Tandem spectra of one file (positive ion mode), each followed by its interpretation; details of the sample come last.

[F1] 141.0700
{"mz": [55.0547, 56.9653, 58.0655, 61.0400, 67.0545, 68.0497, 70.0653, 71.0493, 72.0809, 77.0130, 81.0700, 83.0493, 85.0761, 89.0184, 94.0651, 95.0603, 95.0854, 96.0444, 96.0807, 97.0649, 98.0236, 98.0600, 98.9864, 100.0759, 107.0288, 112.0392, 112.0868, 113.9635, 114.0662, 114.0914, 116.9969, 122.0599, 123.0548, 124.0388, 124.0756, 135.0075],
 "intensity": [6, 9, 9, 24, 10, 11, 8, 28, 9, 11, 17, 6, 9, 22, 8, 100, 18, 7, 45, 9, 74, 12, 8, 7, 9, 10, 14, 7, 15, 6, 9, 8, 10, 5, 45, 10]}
Not annotated. Retention 46 s.

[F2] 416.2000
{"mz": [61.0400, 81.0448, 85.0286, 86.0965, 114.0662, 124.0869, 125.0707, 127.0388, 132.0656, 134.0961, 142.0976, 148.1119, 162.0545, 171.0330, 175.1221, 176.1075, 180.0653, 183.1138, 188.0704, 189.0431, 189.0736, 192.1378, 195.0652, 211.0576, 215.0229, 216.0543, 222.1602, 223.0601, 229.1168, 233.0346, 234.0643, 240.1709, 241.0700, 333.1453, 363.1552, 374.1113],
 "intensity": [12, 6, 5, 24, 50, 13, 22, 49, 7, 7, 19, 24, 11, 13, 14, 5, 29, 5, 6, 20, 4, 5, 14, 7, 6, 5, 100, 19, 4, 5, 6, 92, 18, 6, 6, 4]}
Ion C18H30N3O8+, likely [M+H]+ of C18H29N3O8; structure open. (p = 0.74). Retention 49 s.
Fragment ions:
- 81.0448 C4H5N2+
- 85.0286 C4H5O2+
- 86.0965 C5H12N+
- 114.0662 C4H8N3O+
- 124.0869 C6H10N3+
- 125.0707 C6H9N2O+
- 127.0388 C6H7O3+
- 132.0656 C5H10NO3+
- 134.0961 C9H12N+
- 142.0976 C6H12N3O+
- 148.1119 C10H14N+
- 162.0545 C9H8NO2+
- 175.1221 C11H15N2+
- 176.1075 C11H14NO+
- 180.0653 C9H10NO3+
- 188.0704 C11H10NO2+
- 192.1378 C12H18NO+
- 195.0652 C10H11O4+
- 222.1602 C12H20N3O+
- 223.0601 C11H11O5+
- 240.1709 C12H22N3O2+
- 241.0700 C11H13O6+
- 333.1453 C17H21N2O5+ loss of CH9NO3
- 363.1552 C18H23N2O6+ loss of 2 H2O + NH3
Chance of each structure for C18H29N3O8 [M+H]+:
- CCCCCC(=O)NC(COC1OC(C(=O)O)C(O)C(O)C1O)Cc1cnc[nH]1 (in silico) (0.12)
- none of these (0.88)

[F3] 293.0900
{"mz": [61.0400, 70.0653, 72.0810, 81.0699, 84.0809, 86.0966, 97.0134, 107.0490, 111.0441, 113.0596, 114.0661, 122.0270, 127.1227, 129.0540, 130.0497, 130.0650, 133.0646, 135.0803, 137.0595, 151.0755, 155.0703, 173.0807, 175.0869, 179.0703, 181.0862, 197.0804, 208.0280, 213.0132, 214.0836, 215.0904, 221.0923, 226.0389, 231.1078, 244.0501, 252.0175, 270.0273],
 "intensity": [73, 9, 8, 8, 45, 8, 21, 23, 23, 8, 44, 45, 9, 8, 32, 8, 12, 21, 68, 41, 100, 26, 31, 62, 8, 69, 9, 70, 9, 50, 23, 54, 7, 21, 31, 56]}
Fragments with one fitting formula: 155.0703 C8H11O3+, 135.0803 C9H11O+, 130.0650 C9H8N+, 130.0497 C5H8NO3+, 127.1227 C7H15N2+, 114.0661 C4H8N3O+, 113.0596 C6H9O2+, 111.0441 C6H7O2+, 107.0490 C7H7O+, 86.0966 C5H12N+, 84.0809 C5H10N+, 81.0699 C6H9+, 72.0810 C4H10N+, 70.0653 C4H8N+. Retention 41 s.

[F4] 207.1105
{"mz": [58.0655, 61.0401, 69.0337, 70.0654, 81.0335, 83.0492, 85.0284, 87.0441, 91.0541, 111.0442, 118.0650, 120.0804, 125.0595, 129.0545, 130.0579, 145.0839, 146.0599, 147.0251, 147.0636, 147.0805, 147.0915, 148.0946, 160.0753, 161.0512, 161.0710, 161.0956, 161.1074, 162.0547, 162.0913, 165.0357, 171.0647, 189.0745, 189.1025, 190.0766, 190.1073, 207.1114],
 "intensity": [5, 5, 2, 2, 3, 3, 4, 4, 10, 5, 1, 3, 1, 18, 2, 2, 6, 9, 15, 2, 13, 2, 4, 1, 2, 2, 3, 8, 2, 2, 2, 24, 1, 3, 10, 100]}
Fragments with one fitting formula: 125.0595 C7H9O2+, 120.0804 C8H10N+, 111.0442 C6H7O2+, 87.0441 C4H7O2+, 85.0284 C4H5O2+, 83.0492 C5H7O+, 81.0335 C5H5O+, 70.0654 C4H8N+, 69.0337 C4H5O+, 58.0655 C3H8N+. Retention 47 s.

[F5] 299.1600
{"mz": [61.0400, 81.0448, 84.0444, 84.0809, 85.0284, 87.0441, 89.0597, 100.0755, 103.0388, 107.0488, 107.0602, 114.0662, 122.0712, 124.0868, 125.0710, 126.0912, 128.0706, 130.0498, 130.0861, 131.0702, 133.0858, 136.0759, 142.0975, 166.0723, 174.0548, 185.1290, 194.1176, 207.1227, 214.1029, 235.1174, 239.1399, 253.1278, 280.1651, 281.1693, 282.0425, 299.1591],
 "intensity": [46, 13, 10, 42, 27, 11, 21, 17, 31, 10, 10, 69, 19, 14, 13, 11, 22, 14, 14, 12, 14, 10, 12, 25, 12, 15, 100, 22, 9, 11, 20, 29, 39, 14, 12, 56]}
Mass differences fit C2H4O2 to 239.1399. Fragments with one fitting formula: 166.0723 C6H8N5O+, 142.0975 C6H12N3O+, 136.0759 C8H10NO+, 133.0858 C6H13O3+, 131.0702 C6H11O3+, 130.0861 C6H12NO2+, 130.0498 C5H8NO3+, 128.0706 C6H10NO2+, 126.0912 C7H12NO+, 125.0710 C6H9N2O+, 124.0868 C6H10N3+, 122.0712 C6H8N3+, 114.0662 C4H8N3O+, 107.0602 C6H7N2+, 107.0488 C7H7O+, 103.0388 C4H7O3+, 100.0755 C5H10NO+, 89.0597 C4H9O2+, 87.0441 C4H7O2+, 85.0284 C4H5O2+, 84.0809 C5H10N+, 84.0444 C4H6NO+, 81.0448 C4H5N2+. Retention 46 s.

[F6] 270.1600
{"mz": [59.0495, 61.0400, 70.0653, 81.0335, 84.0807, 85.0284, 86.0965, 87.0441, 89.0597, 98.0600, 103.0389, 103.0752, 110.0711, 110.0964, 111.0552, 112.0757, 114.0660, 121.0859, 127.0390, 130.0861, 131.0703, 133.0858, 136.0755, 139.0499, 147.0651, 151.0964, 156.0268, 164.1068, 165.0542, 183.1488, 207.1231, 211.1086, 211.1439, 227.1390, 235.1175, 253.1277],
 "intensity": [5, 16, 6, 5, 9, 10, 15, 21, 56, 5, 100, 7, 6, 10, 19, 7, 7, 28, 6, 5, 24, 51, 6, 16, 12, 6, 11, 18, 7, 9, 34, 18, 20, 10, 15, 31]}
Fragments with one fitting formula: 164.1068 C10H14NO+, 136.0755 C8H10NO+, 114.0660 C4H8N3O+, 112.0757 C6H10NO+, 111.0552 C5H7N2O+, 110.0964 C7H12N+, 110.0711 C5H8N3+, 86.0965 C5H12N+, 84.0807 C5H10N+, 70.0653 C4H8N+, 59.0495 C3H7O+. Retention 48 s.

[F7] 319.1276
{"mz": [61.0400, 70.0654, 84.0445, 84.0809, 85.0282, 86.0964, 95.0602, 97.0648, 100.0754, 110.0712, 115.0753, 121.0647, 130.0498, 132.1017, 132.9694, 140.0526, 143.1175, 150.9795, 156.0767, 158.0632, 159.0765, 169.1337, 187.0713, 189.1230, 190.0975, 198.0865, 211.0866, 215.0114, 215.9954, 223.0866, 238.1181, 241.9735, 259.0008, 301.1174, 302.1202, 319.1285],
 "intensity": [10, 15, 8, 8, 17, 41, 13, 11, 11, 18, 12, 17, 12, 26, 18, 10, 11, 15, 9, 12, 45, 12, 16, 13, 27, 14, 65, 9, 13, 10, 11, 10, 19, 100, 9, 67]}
Tentative composition C16H19N2O5+. (p = 0.52). Retention 47 s.
Fragment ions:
- 70.0654 C4H8N+
- 84.0445 C4H6NO+
- 84.0809 C5H10N+
- 85.0282 C4H5O2+
- 86.0964 C5H12N+
- 95.0602 C5H7N2+
- 97.0648 C6H9O+
- 100.0754 C5H10NO+
- 115.0753 C6H11O2+
- 121.0647 C8H9O+
- 130.0498 C5H8NO3+
- 132.1017 C6H14NO2+
- 159.0765 C6H11N2O3+
- 187.0713 C7H11N2O4+
- 211.0866 C13H11N2O+
- 223.0866 C14H11N2O+ loss of C2H8O4
- 301.1174 C16H17N2O4+ loss of H2O
- 319.1285 precursor

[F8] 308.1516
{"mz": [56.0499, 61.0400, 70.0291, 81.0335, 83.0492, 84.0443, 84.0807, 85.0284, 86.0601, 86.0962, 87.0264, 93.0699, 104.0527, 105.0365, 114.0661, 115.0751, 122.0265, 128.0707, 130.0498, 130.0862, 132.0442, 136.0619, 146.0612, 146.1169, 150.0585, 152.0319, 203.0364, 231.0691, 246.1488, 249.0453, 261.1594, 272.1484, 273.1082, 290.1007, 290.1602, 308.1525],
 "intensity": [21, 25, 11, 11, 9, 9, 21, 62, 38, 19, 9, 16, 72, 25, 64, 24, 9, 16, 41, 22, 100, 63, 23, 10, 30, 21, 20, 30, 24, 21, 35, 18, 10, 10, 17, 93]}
Fragments with one fitting formula: 136.0619 C5H6N5+, 130.0862 C6H12NO2+, 130.0498 C5H8NO3+, 128.0707 C6H10NO2+, 115.0751 C6H11O2+, 114.0661 C4H8N3O+, 93.0699 C7H9+, 86.0962 C5H12N+, 86.0601 C4H8NO+, 85.0284 C4H5O2+, 84.0807 C5H10N+, 84.0443 C4H6NO+, 83.0492 C5H7O+, 81.0335 C5H5O+, 70.0291 C3H4NO+, 56.0499 C3H6N+. Retention 46 s.

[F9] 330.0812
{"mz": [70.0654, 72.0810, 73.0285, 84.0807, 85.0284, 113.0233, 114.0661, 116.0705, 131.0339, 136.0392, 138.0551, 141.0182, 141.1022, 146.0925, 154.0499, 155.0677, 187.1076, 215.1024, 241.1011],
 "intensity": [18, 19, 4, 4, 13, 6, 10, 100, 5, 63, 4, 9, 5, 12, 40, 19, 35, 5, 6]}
Ion C13H16NO9+, likely [M+H]+ of C13H15NO9; structure open. Class: Organooxygen compounds. This scan alone may not settle the call. (p = 0.88). Retention 41 s.
Fragment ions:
- 70.0654 C4H8N+
- 72.0810 C4H10N+
- 84.0807 C5H10N+
- 85.0284 C4H5O2+
- 113.0233 C5H5O3+
- 116.0705 C5H10NO2+
- 131.0339 C5H7O4+
- 136.0392 C7H6NO2+
- 141.0182 C6H5O4+
- 154.0499 C7H8NO3+

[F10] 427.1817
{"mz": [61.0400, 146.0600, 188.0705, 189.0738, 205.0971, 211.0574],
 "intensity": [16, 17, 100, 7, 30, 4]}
Tentative composition C18H27N4O8+. Another ion of the same compound would help confirm this. (p = 0.65). Retention 50 s.
Fragment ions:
- 146.0600 C9H8NO+
- 188.0705 C11H10NO2+
- 205.0971 C11H13N2O2+

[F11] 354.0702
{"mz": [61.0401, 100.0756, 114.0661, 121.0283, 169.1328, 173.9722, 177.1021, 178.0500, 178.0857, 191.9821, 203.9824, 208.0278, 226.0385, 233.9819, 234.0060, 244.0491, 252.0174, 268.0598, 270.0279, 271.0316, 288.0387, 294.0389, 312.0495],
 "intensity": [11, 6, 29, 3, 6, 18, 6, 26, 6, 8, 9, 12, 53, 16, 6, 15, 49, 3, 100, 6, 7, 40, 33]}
Fragments with one fitting formula: 114.0661 C4H8N3O+, 100.0756 C5H10NO+. Retention 44 s.

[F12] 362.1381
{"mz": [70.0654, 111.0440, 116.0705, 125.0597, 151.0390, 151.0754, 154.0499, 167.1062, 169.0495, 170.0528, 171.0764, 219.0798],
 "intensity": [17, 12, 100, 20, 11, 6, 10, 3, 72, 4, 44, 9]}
Tentatively Asp-Met-Pro, CSCCC(NC(=O)C(N)CC(=O)O)C(=O)N1CCCC1C(=O)O or a related isomer (C14H23N3O6S, [M+H]+). Class: Carboxylic acids and derivatives. (p = 0.52). Retention 47 s.
Fragment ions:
- 70.0654 C4H8N+
- 111.0440 C6H7O2+
- 116.0705 C5H10NO2+
- 125.0597 C7H9O2+
- 151.0390 C8H7O3+
- 151.0754 C9H11O2+
- 154.0499 C7H8NO3+
- 169.0495 C8H9O4+
- 171.0764 C7H11N2O3+
- 219.0798 C8H15N2O3S+
Chance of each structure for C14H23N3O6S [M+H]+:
- Asp-Met-Pro, CSCCC(NC(=O)C(N)CC(=O)O)C(=O)N1CCCC1C(=O)O (0.52)
- none of these (0.48)

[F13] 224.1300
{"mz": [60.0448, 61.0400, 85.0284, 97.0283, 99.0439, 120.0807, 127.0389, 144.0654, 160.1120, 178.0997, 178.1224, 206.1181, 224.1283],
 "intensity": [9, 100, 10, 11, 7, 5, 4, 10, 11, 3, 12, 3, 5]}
Fragments with one fitting formula: 160.1120 C11H14N+, 85.0284 C4H5O2+, 60.0448 C2H6NO+. Retention 45 s.

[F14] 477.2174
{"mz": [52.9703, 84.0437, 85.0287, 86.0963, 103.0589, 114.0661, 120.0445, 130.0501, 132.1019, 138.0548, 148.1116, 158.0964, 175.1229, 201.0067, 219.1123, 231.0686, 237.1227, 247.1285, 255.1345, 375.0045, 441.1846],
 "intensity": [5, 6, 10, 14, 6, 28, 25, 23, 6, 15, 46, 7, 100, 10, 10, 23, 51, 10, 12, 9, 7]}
Fragments with one fitting formula: 158.0964 C11H12N+, 148.1116 C10H14N+, 138.0548 C7H8NO2+, 132.1019 C6H14NO2+, 130.0501 C5H8NO3+, 114.0661 C4H8N3O+, 86.0963 C5H12N+, 85.0287 C4H5O2+, 84.0437 C4H6NO+. Retention 46 s.

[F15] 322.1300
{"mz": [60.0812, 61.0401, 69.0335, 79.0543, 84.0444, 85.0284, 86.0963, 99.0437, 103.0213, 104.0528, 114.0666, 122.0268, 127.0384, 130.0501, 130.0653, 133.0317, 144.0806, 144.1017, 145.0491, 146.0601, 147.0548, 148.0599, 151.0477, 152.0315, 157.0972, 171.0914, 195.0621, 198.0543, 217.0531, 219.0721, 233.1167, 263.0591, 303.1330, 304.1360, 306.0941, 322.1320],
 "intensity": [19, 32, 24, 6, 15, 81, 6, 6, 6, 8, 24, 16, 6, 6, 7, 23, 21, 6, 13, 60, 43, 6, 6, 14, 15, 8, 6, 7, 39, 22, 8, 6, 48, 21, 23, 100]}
Fragments with one fitting formula: 171.0914 C11H11N2+, 157.0972 C7H13N2O2+, 144.1017 C7H14NO2+, 144.0806 C10H10N+, 130.0653 C9H8N+, 130.0501 C5H8NO3+, 86.0963 C5H12N+, 85.0284 C4H5O2+, 84.0444 C4H6NO+, 79.0543 C6H7+, 69.0335 C4H5O+, 60.0812 C3H10N+. Retention 48 s.

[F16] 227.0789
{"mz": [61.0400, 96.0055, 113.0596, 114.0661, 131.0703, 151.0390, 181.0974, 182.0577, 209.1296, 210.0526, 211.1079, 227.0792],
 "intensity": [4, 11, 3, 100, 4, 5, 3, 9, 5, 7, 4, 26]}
Composition C11H12N2NaO2+; not identified further. Another ion of the same compound would help confirm this. Retention 50 s.

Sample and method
Organism: Homo sapiens
Mass spectrometer: Q Exactive
Preparation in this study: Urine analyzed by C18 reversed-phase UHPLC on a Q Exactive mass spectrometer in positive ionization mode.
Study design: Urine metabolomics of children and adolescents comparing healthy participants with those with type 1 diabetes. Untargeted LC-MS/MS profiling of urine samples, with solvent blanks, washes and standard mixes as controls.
Clinical group: type 1 diabetes
Material: urine
Method: C18 RP-UHPLC positive mode, Q Exactive
Data set: SEED Grants - - Urine
MassIVE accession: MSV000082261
